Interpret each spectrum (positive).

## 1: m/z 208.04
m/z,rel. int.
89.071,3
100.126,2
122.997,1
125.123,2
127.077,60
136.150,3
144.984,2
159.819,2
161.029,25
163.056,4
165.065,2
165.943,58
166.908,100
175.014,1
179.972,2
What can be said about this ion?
Reads as inorganic or metal-containing ion. A better scan would help confirm this. RT = 1281 s

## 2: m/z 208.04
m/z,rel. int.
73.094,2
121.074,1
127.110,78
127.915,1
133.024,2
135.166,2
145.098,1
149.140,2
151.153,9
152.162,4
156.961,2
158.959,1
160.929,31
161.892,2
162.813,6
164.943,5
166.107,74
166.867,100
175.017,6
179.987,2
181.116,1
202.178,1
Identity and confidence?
Reads as inorganic or metal-containing ion. A better scan would help confirm this. RT = 1290 s

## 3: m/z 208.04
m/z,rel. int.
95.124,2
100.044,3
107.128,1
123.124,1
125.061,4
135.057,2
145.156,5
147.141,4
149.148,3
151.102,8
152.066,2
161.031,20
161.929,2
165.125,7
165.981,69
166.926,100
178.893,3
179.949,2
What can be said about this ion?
Reads as inorganic or metal-containing ion. A better scan would help confirm this. RT = 1301 s

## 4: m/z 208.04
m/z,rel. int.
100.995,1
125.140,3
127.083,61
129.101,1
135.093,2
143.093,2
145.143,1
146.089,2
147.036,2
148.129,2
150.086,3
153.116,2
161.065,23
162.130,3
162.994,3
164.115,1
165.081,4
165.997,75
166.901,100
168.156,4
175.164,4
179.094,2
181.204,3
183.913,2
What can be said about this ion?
Reads as inorganic or metal-containing ion. A better scan would help confirm this. RT = 1293 s

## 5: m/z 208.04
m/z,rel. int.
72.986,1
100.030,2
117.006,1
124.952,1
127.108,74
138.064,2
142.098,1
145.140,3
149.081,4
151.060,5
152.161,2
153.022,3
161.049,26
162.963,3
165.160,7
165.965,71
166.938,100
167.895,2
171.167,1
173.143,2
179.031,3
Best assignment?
Reads as inorganic or metal-containing ion. A better scan would help confirm this. RT = 1292 s

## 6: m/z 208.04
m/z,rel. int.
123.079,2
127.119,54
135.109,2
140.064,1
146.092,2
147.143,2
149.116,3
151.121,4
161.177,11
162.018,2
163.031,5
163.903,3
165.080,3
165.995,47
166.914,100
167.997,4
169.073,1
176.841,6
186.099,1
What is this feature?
Reads as inorganic or metal-containing ion. A better scan would help confirm this. RT = 1278 s

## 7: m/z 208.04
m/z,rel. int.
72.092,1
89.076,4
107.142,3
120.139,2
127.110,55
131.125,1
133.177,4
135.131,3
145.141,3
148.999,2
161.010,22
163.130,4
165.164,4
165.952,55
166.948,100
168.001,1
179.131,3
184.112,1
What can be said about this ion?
Reads as inorganic or metal-containing ion. A better scan would help confirm this. RT = 1277 s

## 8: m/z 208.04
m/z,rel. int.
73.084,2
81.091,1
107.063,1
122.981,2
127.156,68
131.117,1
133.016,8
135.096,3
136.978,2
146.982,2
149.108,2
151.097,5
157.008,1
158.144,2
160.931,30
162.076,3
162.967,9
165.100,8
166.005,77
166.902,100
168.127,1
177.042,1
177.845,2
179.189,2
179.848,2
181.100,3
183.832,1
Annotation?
Reads as inorganic or metal-containing ion. A better scan would help confirm this. RT = 1304 s

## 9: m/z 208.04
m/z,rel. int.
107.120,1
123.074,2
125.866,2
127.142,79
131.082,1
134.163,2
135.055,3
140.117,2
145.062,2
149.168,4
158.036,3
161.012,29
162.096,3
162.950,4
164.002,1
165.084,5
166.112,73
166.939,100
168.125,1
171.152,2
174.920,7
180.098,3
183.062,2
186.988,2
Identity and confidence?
Reads as inorganic or metal-containing ion. A better scan would help confirm this. RT = 1279 s

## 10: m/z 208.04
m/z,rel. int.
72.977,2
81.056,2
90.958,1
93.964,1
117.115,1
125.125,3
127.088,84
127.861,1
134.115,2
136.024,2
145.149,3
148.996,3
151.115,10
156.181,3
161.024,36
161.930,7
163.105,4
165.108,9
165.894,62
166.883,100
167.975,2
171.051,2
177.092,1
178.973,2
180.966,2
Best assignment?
Reads as inorganic or metal-containing ion. A better scan would help confirm this. RT = 1303 s

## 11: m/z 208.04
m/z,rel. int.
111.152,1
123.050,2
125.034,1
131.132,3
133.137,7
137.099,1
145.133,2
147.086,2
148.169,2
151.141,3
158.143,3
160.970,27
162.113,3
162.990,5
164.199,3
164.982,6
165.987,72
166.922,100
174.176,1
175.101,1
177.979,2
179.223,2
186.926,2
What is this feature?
Reads as inorganic or metal-containing ion. A better scan would help confirm this. RT = 1283 s

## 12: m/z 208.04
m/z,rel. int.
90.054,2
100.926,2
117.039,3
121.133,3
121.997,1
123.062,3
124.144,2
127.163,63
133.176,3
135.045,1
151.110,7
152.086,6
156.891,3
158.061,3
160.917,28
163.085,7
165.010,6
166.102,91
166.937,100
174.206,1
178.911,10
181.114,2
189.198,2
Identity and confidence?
Reads as inorganic or metal-containing ion. A better scan would help confirm this. RT = 1284 s

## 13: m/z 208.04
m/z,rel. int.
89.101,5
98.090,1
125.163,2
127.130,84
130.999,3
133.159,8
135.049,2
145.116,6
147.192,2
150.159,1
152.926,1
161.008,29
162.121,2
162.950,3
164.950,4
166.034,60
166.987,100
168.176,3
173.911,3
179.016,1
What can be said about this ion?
Reads as inorganic or metal-containing ion. A better scan would help confirm this. RT = 1289 s

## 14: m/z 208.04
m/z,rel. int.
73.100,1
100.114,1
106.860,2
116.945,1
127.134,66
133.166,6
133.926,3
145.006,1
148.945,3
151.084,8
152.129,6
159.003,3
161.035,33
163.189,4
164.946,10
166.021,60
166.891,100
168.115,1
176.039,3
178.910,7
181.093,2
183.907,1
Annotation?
Reads as inorganic or metal-containing ion. A better scan would help confirm this. RT = 1285 s

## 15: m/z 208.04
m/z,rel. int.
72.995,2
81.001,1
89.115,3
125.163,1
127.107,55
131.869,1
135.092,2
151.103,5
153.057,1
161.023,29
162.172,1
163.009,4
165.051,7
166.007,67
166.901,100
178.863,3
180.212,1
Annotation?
Reads as inorganic or metal-containing ion. A better scan would help confirm this. RT = 1287 s

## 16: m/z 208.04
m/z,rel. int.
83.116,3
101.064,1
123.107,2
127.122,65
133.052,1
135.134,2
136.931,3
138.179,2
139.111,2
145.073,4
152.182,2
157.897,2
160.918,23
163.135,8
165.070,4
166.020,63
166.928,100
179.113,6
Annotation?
Reads as inorganic or metal-containing ion. A better scan would help confirm this. RT = 1286 s

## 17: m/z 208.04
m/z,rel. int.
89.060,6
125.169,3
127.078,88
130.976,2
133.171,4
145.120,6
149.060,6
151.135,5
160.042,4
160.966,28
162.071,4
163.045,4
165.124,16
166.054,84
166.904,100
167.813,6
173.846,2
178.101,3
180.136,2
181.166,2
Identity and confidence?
Reads as inorganic or metal-containing ion. A better scan would help confirm this. RT = 1291 s

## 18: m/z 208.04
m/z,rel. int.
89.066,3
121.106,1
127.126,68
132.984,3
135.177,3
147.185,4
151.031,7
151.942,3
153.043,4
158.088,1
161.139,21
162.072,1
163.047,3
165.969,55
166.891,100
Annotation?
Reads as inorganic or metal-containing ion. A better scan would help confirm this. RT = 1280 s

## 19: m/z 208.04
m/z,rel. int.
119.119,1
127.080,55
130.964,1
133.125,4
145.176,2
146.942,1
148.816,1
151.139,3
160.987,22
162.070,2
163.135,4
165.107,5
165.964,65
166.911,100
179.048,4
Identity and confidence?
Reads as inorganic or metal-containing ion. A better scan would help confirm this. RT = 1302 s

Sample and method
Source: Thalassiosira pseudonana
Acquired on: Thermo Scientific LTQ FT Ultra
Extract: 90:10 water:acetonitrile
Method: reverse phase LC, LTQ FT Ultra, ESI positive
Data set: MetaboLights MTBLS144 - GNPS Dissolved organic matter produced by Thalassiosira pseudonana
Keywords: Thalassiosira pseudonana
